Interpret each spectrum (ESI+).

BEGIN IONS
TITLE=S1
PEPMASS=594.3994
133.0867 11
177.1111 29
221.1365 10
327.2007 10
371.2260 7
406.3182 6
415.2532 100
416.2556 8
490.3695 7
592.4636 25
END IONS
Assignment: Tentative composition C33H56NO8+. This scan alone may not settle the call. Retention 419 s.

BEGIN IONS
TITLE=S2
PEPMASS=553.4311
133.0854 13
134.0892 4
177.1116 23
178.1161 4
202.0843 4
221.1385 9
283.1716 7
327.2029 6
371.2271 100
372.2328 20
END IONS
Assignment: Tentative composition C29H61O9+. (p = 0.69). Retention 422 s.
Peaks: 371.2271: C16H35O9+; 327.2029: C14H31O8+; 221.1385: C10H21O5+; 177.1116: C8H17O4+; 133.0854: C6H13O3+
Ranked candidates for C29H60O9 [M+H]+: CCCCCCCCCCCC(C)OCCOCCOCCOCCOCCOCCOCCOCCO, p=0.22; none of these, p=0.78

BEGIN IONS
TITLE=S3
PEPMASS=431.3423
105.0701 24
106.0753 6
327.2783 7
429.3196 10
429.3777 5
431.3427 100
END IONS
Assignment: Tentative composition C30H43N2+. (p = 0.79). Retention 422 s.
Peaks: 431.3427: precursor; 327.2783: C22H35N2+; 105.0701: C8H9+

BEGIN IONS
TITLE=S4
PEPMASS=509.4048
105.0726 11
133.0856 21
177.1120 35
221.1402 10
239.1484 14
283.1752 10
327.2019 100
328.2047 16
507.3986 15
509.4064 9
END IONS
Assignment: Tentative composition C27H57O8+. This ion alone may not settle the call. (p = 0.86). Retention 425 s.
Peaks: 509.4064: precursor; 327.2019: C14H31O8+; 283.1752: C12H27O7+; 239.1484: C10H23O6+

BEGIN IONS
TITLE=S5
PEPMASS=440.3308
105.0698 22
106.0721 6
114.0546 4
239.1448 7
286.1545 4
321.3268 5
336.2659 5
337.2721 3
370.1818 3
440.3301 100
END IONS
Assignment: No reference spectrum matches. Formula: undetermined. By mass alone: 114.0546 C5H8NO2+, 105.0698 C8H9+. Retention 432 s.

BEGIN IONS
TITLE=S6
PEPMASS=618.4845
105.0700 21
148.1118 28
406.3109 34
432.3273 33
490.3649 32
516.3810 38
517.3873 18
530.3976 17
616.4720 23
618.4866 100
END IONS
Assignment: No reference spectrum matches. Formula: undetermined. By mass alone: 148.1118 C10H14N+, 105.0700 C8H9+. Retention 435 s.

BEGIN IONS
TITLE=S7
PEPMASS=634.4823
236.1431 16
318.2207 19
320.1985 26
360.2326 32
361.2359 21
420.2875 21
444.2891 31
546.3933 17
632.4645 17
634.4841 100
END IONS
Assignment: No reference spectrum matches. Formula: undetermined. Retention 437 s.

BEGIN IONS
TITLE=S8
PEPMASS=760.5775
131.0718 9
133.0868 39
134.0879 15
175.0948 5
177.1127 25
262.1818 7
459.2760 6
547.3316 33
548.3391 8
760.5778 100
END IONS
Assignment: Tentative composition C38H82NO13+. (p = 0.87). Retention 447 s.
Peaks: 760.5778: precursor; 547.3316: C24H51O13+; 262.1818: C16H24NO2+; 177.1127: C8H17O4+; 133.0868: C6H13O3+

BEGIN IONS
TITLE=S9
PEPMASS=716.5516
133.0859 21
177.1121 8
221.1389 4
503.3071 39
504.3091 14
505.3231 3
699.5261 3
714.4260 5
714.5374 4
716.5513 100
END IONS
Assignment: Tentative composition C36H78NO12+. (p = 0.55). Retention 450 s.
Peaks: 716.5513: precursor; 699.5261: C36H75O12+; 503.3071: C22H47O12+; 221.1389: C10H21O5+; 177.1121: C8H17O4+; 133.0859: C6H13O3+
Ranked candidates for C36H74O12 [M+NH4]+: CCCCCCCCCCCCCCOCCOCCOCCOCCOCCOCCOCCOCCOCCOCCOCCO, p=0.24; none of these, p=0.76

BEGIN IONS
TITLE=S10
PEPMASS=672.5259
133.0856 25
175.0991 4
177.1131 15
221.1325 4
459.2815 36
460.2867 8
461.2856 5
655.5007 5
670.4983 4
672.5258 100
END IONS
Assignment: Tentative composition C34H74NO11+. (p = 0.53). Retention 453 s.
Peaks: 672.5258: precursor; 655.5007: C34H71O11+; 459.2815: C20H43O11+; 221.1325: C17H17+; 177.1131: C8H17O4+; 175.0991: C11H13NO+•; 133.0856: C6H13O3+

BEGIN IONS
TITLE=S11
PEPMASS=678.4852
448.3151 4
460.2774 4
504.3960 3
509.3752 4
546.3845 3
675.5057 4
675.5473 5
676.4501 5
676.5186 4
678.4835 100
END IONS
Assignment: Tentative composition C37H70NNaO6P+. This scan alone may not settle the call. Retention 453 s.

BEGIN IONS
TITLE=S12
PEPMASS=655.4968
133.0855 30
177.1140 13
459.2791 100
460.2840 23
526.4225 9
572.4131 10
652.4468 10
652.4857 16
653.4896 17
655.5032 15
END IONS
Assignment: C34H71O11+; most likely C34H70O11 as [M+H]+. No structure assigned. This scan alone may not settle the call. (p = 0.84). Retention 455 s.
Peaks: 655.5032: precursor; 459.2791: C20H43O11+; 133.0855: C6H13O3+
Ranked candidates for C34H70O11 [M+H]+: CCCCCCCCCCCCCCOCCOCCOCCOCCOCCOCCOCCOCCOCCOCCO, p=0.12; CCCCCCCCCCCCC(C)OCCOCCOCCOCCOCCOCCOCCOCCOCCOCCO (in silico), p=0.04; none of these, p=0.84

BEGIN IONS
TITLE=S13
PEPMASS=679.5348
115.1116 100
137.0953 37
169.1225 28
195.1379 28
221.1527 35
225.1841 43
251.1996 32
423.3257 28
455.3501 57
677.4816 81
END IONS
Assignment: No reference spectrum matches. Formula: undetermined. Retention 457 s.

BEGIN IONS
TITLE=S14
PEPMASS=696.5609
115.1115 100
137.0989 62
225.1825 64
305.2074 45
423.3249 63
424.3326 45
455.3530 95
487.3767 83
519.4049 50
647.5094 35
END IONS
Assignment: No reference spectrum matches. Formula: undetermined. Retention 459 s.

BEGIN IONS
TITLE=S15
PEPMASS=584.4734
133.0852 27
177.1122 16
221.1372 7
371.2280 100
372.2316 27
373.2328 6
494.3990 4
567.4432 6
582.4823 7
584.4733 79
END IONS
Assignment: C30H66NO9+; most likely C30H62O9 as [M+NH4]+. No structure assigned. This scan alone may not settle the call. (p = 0.76). Retention 460 s.
Peaks: 584.4733: precursor; 567.4432: C30H63O9+; 371.2280: C16H35O9+; 221.1372: C10H21O5+; 177.1122: C8H17O4+; 133.0852: C6H13O3+
Ranked candidates for C30H62O9 [M+NH4]+: CCCCCCCCCCCCCCOCCOCCOCCOCCOCCOCCOCCOCCO, p=0.31; CCCCCCCCCCCCC(C)OCCOCCOCCOCCOCCOCCOCCOCCO (in silico), p=0.03; none of these, p=0.66

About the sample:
Organism: Cyanobacteria
Acquired on: maXis
Title: Cyanobacteria Plate 32 33 34
